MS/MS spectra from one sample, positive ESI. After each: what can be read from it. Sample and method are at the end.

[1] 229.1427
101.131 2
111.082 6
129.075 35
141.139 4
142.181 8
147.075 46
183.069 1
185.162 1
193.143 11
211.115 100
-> Ion formula probably C12H21O4+. This scan alone may not settle the call. Much of the strong signal is not assigned to this ion. Retention 314 s.

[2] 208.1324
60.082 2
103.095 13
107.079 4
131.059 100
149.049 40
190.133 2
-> Ion formula probably C12H18NO2+. This scan alone may not settle the call. Much of the strong signal is not assigned to this ion. Retention 508 s.

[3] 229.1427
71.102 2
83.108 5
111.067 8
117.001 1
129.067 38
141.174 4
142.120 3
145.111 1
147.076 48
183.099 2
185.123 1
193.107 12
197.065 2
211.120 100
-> Ion formula probably C12H21O4+. This scan alone may not settle the call. Much of the strong signal is not assigned to this ion. Retention 465 s.

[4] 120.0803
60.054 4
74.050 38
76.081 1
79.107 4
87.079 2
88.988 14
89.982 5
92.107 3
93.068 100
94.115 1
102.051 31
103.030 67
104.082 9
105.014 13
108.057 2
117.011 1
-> Ion formula probably C8H10N+. This scan alone may not settle the call. Much of the strong signal is not assigned to this ion. Retention 475 s.

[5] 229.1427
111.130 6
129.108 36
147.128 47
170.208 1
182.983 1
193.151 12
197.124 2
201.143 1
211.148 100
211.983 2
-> Ion formula probably C12H21O4+. This scan alone may not settle the call. Much of the strong signal is not assigned to this ion. Retention 437 s.

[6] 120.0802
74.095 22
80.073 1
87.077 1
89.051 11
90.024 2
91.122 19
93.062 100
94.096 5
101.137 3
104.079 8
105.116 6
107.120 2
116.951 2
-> Ion formula probably C8H10N+. This scan alone may not settle the call. Much of the strong signal is not assigned to this ion. Retention 504 s.

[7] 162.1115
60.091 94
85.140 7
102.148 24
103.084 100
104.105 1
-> Composition C7H16NO3+; not identified further. This scan alone may not settle the call. Much of the strong signal is not assigned to this ion. Retention 116 s.

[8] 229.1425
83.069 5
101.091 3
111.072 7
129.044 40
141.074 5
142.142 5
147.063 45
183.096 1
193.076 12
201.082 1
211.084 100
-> Ion formula probably C12H21O4+. This scan alone may not settle the call. Much of the strong signal is not assigned to this ion. Retention 376 s.

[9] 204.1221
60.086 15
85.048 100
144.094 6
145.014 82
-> Composition C9H18NO4+; not identified further. This scan alone may not settle the call. Much of the strong signal is not assigned to this ion. Retention 119 s.

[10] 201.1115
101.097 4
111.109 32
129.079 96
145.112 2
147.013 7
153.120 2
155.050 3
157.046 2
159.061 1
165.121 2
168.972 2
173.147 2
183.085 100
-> Ion formula probably C10H17O4+. This scan alone may not settle the call. Much of the strong signal is not assigned to this ion. Retention 314 s.

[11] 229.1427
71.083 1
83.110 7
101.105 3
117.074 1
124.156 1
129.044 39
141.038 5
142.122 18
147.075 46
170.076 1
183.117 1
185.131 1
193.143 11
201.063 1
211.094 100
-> Ion formula probably C12H21O4+. This scan alone may not settle the call. Much of the strong signal is not assigned to this ion. Retention 283 s.

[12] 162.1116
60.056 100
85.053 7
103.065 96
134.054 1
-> Ion formula probably C7H16NO3+. This scan alone may not settle the call. (p = 0.84). Retention 134 s.

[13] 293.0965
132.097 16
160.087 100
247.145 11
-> Composition C10H17N2O8+; not identified further. This scan alone may not settle the call. Much of the strong signal is not assigned to this ion. Retention 120 s.

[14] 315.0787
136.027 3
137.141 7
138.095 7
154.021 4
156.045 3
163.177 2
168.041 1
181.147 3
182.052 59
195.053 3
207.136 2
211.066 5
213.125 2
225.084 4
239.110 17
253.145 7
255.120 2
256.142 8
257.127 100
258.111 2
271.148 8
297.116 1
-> Ion formula probably C10H16N2NaO8+. This scan alone may not settle the call. Much of the strong signal is not assigned to this ion. Retention 193 s.

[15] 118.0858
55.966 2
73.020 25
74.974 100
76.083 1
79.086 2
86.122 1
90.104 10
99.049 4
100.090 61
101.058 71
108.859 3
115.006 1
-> Ion formula probably C5H12NO2+. This scan alone may not settle the call. Much of the strong signal is not assigned to this ion. Retention 370 s.

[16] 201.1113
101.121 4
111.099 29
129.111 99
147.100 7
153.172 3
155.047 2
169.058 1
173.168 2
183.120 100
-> Ion formula probably C10H17O4+. This scan alone may not settle the call. Much of the strong signal is not assigned to this ion. Retention 378 s.

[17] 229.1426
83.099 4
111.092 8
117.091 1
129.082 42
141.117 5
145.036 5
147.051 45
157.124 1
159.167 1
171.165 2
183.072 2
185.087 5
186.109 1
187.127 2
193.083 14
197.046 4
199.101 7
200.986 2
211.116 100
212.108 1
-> Ion formula probably C12H21O4+. This scan alone may not settle the call. Much of the strong signal is not assigned to this ion. Retention 504 s.

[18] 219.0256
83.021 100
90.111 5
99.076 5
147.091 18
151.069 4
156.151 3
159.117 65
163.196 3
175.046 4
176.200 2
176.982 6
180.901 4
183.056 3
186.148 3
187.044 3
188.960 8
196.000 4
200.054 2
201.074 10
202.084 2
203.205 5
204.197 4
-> Reads as inorganic or metal-containing ion. This scan alone may not settle the call. (p = 0.76). Retention 126 s.

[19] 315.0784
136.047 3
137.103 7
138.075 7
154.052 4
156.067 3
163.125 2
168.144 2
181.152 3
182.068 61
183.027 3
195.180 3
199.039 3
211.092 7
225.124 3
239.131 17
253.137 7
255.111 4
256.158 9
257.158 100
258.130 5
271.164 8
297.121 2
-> Ion formula probably C10H16N2NaO8+. This scan alone may not settle the call. Much of the strong signal is not assigned to this ion. Retention 122 s.

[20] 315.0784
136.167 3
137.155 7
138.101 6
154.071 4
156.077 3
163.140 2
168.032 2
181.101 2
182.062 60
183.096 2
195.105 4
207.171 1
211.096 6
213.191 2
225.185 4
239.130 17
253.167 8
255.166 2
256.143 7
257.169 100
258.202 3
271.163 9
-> Composition C10H16N2NaO8+; not identified further. This scan alone may not settle the call. Much of the strong signal is not assigned to this ion. Retention 160 s.

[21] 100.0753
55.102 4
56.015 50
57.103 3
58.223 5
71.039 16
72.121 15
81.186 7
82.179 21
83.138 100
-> Composition C5H10NO+; not identified further. This scan alone may not settle the call. Much of the strong signal is not assigned to this ion. Retention 514 s.

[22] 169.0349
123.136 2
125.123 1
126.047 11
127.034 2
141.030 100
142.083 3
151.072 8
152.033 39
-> Ion formula probably C5H5N4O3+. This scan alone may not settle the call. Retention 241 s.

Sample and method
Organism: Homo sapiens
MS platform: LTQ Orbitrap Velos (Thermo Scientific)
This injection: material: maternal plasma
Dataset: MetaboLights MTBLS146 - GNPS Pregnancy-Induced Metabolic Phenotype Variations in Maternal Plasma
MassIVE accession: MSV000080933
